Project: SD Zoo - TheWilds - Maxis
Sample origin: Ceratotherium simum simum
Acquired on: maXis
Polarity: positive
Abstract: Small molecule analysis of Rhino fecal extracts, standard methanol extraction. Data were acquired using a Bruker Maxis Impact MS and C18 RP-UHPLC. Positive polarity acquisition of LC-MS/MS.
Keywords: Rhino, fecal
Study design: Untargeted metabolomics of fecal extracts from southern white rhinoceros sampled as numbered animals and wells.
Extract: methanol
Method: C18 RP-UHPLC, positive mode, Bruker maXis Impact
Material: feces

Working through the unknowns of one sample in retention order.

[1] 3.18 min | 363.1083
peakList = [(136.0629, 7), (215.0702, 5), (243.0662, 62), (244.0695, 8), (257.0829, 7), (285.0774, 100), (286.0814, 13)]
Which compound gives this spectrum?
Likely formula C18H18O8 ([M+H]+, ion C18H19O8+). Confidence 0.85.
Peaks:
m/z 215.0702 C13H11O3+
m/z 243.0662 C14H11O4+
m/z 257.0829 C15H13O4+
m/z 285.0774 C16H13O5+

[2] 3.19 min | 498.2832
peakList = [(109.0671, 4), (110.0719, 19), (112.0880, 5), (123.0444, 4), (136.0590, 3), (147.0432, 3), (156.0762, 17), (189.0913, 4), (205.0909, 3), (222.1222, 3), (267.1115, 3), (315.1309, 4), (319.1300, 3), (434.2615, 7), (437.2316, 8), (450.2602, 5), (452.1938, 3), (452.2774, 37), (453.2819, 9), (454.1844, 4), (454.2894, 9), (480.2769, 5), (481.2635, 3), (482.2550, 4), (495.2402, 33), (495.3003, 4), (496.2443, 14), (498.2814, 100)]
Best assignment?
Losses from the precursor: H2O to 480.2769, CH2O2 to 452.2774.

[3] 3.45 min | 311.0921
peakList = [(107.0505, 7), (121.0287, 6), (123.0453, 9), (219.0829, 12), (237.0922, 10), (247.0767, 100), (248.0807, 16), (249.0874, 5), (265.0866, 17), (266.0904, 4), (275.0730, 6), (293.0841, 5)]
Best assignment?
Likely formula C18H14O5 ([M+H]+, ion C18H15O5+). Confidence 0.86.
Peaks:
m/z 107.0505 C7H7O+
m/z 121.0287 C7H5O2+
m/z 219.0829 C16H11O+
m/z 237.0922 C16H13O2+
m/z 247.0767 C17H11O2+
m/z 265.0866 C17H13O3+
m/z 275.0730 C18H11O3+
m/z 293.0841 C18H13O4+

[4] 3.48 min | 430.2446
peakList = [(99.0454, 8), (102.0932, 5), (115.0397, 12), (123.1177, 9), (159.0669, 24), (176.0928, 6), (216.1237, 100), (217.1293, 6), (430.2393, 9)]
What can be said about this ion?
Likely COC(=O)CCC(=O)OCCN1C(C)(C)CC(OC(=O)CCC(=O)OC)CC1(C)C (C21H35NO8, [M+H]+). Class: Carboxylic acids and derivatives. Confidence 0.77.
Peaks:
m/z 99.0454 C5H7O2+
m/z 102.0932 C5H12NO+
m/z 115.0397 C5H7O3+ from *C(=O)CCC(=O)OC
m/z 123.1177 C9H15+
m/z 159.0669 C7H11O4+ from *CCOC(=O)CCC(=O)OC
m/z 176.0928 C7H14NO4+
m/z 216.1237 C10H18NO4+
Ranked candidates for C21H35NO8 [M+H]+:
COC(=O)CCC(=O)OCCN1C(C)(C)CC(OC(=O)CCC(=O)OC)CC1(C)C: 0.77
none of these: 0.23

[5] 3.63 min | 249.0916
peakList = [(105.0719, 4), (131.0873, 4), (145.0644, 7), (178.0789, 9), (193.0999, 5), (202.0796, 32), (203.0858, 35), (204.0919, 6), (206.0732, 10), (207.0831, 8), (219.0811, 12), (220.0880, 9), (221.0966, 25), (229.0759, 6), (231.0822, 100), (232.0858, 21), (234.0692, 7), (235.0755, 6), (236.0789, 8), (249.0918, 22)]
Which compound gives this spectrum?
Likely formula C17H12O2 ([M+H]+, ion C17H13O2+). Confidence 0.85.
Peaks:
m/z 145.0644 C10H9O+
m/z 203.0858 C16H11+
m/z 207.0831 C15H11O+
m/z 219.0811 C16H11O+
m/z 221.0966 C16H13O+
m/z 231.0822 C17H11O+
m/z 235.0755 C16H11O2+
m/z 249.0918 precursor
Ranked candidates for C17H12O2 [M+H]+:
3,3'-spirobi[indene]-4,4'-diol, Oc1cccc2c1C1(C=C2)C=Cc2cccc(O)c21: 0.08
10,12-dihydrobenzo[b]xanthen-9-one, O=C1C=Cc2cc3c(cc2C1)Cc1ccccc1O3: 0.06
none of these: 0.86

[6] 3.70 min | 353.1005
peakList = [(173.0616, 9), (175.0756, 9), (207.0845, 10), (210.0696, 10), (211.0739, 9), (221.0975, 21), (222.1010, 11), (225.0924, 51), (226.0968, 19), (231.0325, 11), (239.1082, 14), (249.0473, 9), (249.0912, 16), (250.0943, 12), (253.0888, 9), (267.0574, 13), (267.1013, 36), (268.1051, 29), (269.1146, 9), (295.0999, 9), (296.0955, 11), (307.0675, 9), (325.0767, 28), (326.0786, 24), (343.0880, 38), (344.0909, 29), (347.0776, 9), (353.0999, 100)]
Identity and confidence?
Tentative composition C18H18NaO6+. This scan alone may not settle the call. Confidence 0.79.
Peaks:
m/z 173.0616 C11H9O2+
m/z 207.0845 C15H11O+
m/z 211.0739 C12H12NaO2+
m/z 231.0325 C12H7O5+
m/z 253.0888 C16H13O3+
m/z 267.1013 C15H16NaO3+
m/z 269.1146 C15H18NaO3+
m/z 295.0999 C18H15O4+
m/z 353.0999 precursor

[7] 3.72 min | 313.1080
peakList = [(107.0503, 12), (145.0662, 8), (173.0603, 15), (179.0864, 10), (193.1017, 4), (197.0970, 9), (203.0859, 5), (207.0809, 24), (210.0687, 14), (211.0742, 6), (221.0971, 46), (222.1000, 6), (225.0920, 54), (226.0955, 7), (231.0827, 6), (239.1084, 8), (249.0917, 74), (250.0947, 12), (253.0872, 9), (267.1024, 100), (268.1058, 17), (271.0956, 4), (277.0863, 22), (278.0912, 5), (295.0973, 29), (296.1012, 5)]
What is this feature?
Likely formula C18H16O5 ([M+H]+, ion C18H17O5+). Confidence 0.90.
Peaks:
m/z 107.0503 C7H7O+
m/z 145.0662 C10H9O+
m/z 173.0603 C11H9O2+
m/z 179.0864 C14H11+
m/z 193.1017 C15H13+
m/z 197.0970 C14H13O+
m/z 203.0859 C16H11+
m/z 207.0809 C15H11O+
m/z 221.0971 C16H13O+
m/z 225.0920 C15H13O2+
m/z 231.0827 C17H11O+
m/z 239.1084 C16H15O2+
m/z 249.0917 C17H13O2+
m/z 253.0872 C16H13O3+
m/z 267.1024 C17H15O3+
m/z 271.0956 C16H15O4+
m/z 277.0863 C18H13O3+
m/z 295.0973 C18H15O4+

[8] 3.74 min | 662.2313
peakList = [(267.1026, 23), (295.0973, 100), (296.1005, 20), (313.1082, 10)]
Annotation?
Tentative formulas, best first: C28H40NO17+ (score 0.48, explains 100%).

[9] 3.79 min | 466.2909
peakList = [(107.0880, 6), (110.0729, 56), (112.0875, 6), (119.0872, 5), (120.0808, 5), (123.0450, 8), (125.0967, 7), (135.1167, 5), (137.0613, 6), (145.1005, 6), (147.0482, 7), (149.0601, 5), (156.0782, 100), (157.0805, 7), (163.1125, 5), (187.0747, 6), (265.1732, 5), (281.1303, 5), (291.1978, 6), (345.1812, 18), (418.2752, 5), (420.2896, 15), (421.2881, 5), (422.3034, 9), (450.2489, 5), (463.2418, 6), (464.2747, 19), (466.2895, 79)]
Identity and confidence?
Tentative composition C24H40N3O6+. This scan alone may not settle the call. Confidence 0.70.
Peaks:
m/z 107.0880 C8H11+
m/z 110.0729 C5H8N3+
m/z 112.0875 C5H10N3+
m/z 119.0872 C9H11+
m/z 120.0808 C8H10N+
m/z 125.0967 C8H13O+
m/z 135.1167 C10H15+
m/z 137.0613 C8H9O2+
m/z 145.1005 C11H13+
m/z 149.0601 C9H9O2+
m/z 156.0782 C6H10N3O2+
m/z 163.1125 C11H15O+
m/z 291.1978 C18H27O3+
m/z 418.2752 C23H36N3O4+
m/z 420.2896 C23H38N3O4+
m/z 422.3034 C23H40N3O4+
m/z 466.2895 precursor

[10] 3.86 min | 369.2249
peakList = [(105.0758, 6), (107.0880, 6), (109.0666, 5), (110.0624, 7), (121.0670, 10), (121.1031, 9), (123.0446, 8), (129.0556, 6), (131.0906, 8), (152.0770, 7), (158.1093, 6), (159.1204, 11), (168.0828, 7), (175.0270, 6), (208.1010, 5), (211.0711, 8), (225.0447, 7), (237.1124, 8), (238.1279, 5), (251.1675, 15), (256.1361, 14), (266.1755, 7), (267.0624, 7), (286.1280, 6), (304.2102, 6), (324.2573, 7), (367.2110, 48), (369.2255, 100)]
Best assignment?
Tentative composition C18H34NaO6+. This scan alone may not settle the call.

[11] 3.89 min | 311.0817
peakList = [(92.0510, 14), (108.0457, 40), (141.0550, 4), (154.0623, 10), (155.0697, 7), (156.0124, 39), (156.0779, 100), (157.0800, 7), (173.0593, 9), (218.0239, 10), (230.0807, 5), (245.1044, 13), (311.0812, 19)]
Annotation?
Likely Sulfadimethoxine, COc1cc(NS(=O)(=O)c2ccc(N)cc2)nc(OC)n1 (C12H14N4O4S, [M+H]+). Class: Benzene and substituted derivatives. Confidence 0.79.
Peaks:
m/z 92.0510 C6H6N+ from *c1ccc(N)cc1
m/z 108.0457 C6H6NO+
m/z 141.0550 C7H9O3+
m/z 154.0623 C6H8N3O2+ from *Nc1cc(OC)nc(OC)n1
m/z 156.0124 C6H6NO2S+ from *S(=O)(=O)c1ccc(N)cc1
m/z 156.0779 C6H10N3O2+ from *Nc1cc(OC)nc(OC)n1
m/z 218.0239 C6H8N3O4S+ from *S(=O)(=O)Nc1cc(OC)nc(OC)n1
m/z 245.1044 C12H13N4O2+
m/z 311.0812 precursor
Ranked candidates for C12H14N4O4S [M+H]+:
Sulfadimethoxine, COc1cc(NS(=O)(=O)c2ccc(N)cc2)nc(OC)n1: 0.79
sulphamoprine, COc1cc(OC)nc(NS(=O)(=O)c2ccc(N)cc2)n1: 0.09
Sulfadoxine, COc1ncnc(NS(=O)(=O)c2ccc(N)cc2)c1OC: 0.05
none of these: 0.07

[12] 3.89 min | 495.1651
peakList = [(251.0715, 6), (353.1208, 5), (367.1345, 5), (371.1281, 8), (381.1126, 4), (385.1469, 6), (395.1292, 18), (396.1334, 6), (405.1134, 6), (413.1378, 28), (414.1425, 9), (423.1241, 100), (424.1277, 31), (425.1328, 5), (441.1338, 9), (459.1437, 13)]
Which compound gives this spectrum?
Tentative composition C27H27O9+. Confidence 0.52.
Peaks:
m/z 251.0715 C16H11O3+
m/z 353.1208 C24H17O3+
m/z 367.1345 C25H19O3+
m/z 371.1281 C24H19O4+
m/z 381.1126 C25H17O4+
m/z 385.1469 C25H21O4+
m/z 395.1292 C26H19O4+
m/z 405.1134 C27H17O4+
m/z 413.1378 C26H21O5+
m/z 423.1241 C27H19O5+
m/z 441.1338 C27H21O6+
m/z 459.1437 C27H23O7+

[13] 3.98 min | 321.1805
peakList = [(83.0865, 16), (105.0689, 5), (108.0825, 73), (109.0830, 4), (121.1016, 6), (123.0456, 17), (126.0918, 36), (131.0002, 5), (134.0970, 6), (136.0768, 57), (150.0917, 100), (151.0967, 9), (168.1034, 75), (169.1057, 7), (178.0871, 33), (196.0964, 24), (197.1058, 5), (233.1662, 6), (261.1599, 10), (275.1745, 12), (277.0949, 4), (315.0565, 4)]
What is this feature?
Likely formula C17H24N2O4 ([M+H]+, ion C17H25N2O4+). Confidence 0.89.
Peaks:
m/z 83.0865 C6H11+
m/z 105.0689 C8H9+
m/z 108.0825 C7H10N+
m/z 121.1016 C9H13+
m/z 126.0918 C7H12NO+
m/z 134.0970 C9H12N+
m/z 136.0768 C8H10NO+
m/z 150.0917 C9H12NO+
m/z 168.1034 C9H14NO2+
m/z 178.0871 C10H12NO2+
m/z 196.0964 C10H14NO3+
m/z 233.1662 C14H21N2O+
m/z 261.1599 C15H21N2O2+
m/z 275.1745 C16H23N2O2+

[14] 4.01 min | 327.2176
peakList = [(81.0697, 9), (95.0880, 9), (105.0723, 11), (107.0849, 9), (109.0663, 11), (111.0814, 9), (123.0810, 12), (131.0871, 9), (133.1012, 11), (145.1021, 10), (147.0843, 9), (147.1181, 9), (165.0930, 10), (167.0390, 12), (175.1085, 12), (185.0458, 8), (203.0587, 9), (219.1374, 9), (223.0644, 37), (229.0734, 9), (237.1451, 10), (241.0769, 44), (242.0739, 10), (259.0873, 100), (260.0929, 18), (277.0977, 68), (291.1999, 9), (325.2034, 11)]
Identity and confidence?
Tentative composition C18H31O5+. This scan alone may not settle the call. Much of the strong signal is not assigned to this ion.

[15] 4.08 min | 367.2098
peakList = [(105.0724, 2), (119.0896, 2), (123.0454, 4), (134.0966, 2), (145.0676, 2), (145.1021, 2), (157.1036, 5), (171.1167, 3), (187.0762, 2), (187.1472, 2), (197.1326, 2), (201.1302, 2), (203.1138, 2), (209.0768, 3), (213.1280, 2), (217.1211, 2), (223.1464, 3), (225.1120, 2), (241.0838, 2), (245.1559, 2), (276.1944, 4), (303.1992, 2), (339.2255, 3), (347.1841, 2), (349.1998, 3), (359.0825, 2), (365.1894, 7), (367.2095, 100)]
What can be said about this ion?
Tentative composition C18H32NaO6+. This scan alone may not settle the call. Confidence 0.80.
Peaks:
m/z 105.0724 C8H9+
m/z 145.0676 C10H9O+
m/z 145.1021 C11H13+
m/z 157.1036 C12H13+
m/z 201.1302 C14H17O+
m/z 213.1280 C15H17O+
m/z 217.1211 C12H18NaO2+
m/z 349.1998 C18H30NaO5+
m/z 367.2095 precursor

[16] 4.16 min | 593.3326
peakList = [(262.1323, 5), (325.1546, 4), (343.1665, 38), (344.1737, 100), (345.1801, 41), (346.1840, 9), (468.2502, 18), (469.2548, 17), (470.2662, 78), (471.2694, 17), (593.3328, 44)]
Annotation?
Likely formula C33H44N4O6 ([M+H]+, ion C33H45N4O6+). Class: Tetrapyrroles and derivatives. This scan alone may not settle the call. Confidence 0.81.
Peaks:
m/z 262.1323 C11H20NO6+
m/z 468.2502 C26H34N3O5+
m/z 469.2548 C30H33N2O3+
m/z 470.2662 C26H36N3O5+
m/z 593.3328 precursor
Ranked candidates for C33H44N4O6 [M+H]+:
CCC1=C(C)C(=O)NC1CC1=NC(=Cc2[nH]c(CC3NC(=O)C(CC)C3C)c(C)c2CCC(=O)O)C(CCC(=O)O)=C1C (in silico): 0.10
CCC=C(C)C(Cc1[nH]c(C=C2N=C(CC3NC(=O)C(C)=C3CC)C(C)=C2CCC(=O)O)c(CCC(=O)O)c1C)NC=O: 0.03
none of these: 0.87

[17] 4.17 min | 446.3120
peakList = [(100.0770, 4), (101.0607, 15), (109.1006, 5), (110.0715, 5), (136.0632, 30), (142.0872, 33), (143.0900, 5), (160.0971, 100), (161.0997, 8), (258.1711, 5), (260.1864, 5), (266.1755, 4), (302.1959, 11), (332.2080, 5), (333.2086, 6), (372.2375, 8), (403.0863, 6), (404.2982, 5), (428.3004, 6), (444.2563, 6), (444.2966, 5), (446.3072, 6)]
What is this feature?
Tentative formulas, best first: C23H44NO7+ (score 0.82, explains 81%). If right, neutral C23H43NO7, [M+H]+. Under C23H44NO7+: assigned ions: 428.3004 C23H42NO6+, 372.2375 C19H34NO6+, 333.2086 C20H29O4+, 332.2080 C16H30NO6+, 302.1959 C15H28NO5+, 260.1864 C13H26NO4+, 258.1711 C13H24NO4+, 160.0971 C7H14NO3+, 142.0872 C7H12NO2+, 136.0632 C4H10NO4+, 109.1006 C8H13+, 101.0607 C5H9O2+, 100.0770 C5H10NO+.

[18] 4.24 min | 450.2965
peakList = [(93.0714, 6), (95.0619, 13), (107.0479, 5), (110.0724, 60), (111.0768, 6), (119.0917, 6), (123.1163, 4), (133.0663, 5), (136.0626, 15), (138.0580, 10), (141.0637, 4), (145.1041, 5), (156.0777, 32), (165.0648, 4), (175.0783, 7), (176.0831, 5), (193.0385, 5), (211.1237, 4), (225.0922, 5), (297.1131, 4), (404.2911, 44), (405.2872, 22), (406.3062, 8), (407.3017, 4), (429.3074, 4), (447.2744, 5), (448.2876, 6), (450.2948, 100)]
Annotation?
Tentative composition C24H40N3O5+. Confidence 0.57.
Peaks:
m/z 93.0714 C7H9+
m/z 95.0619 C5H7N2+
m/z 110.0724 C5H8N3+
m/z 123.1163 C9H15+
m/z 133.0663 C9H9O+
m/z 136.0626 C4H10NO4+
m/z 145.1041 C11H13+
m/z 156.0777 C6H10N3O2+
m/z 175.0783 C11H11O2+
m/z 176.0831 C9H10N3O+
m/z 211.1237 C14H15N2+
m/z 225.0922 C15H13O2+
m/z 404.2911 C23H38N3O3+
m/z 406.3062 C23H40N3O3+

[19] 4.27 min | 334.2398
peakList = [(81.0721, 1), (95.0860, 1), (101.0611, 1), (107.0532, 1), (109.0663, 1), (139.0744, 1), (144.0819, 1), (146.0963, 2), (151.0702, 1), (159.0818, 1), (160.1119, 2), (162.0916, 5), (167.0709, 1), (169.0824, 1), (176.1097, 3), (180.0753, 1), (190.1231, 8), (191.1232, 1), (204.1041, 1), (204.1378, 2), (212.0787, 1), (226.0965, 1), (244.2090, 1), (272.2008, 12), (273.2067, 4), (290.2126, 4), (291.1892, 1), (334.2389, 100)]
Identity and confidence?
Tentative composition C20H32NO3+. Confidence 0.65.
Peaks:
m/z 81.0721 C6H9+
m/z 95.0860 C7H11+
m/z 101.0611 C5H9O2+
m/z 109.0663 C7H9O+
m/z 144.0819 C10H10N+
m/z 146.0963 C10H12N+
m/z 159.0818 C11H11O+
m/z 160.1119 C11H14N+
m/z 162.0916 C10H12NO+
m/z 167.0709 C9H11O3+
m/z 176.1097 C11H14NO+
m/z 190.1231 C12H16NO+
m/z 204.1041 C12H14NO2+
m/z 204.1378 C13H18NO+
m/z 244.2090 C17H26N+
m/z 272.2008 C18H26NO+
m/z 290.2126 C18H28NO2+
m/z 334.2389 precursor
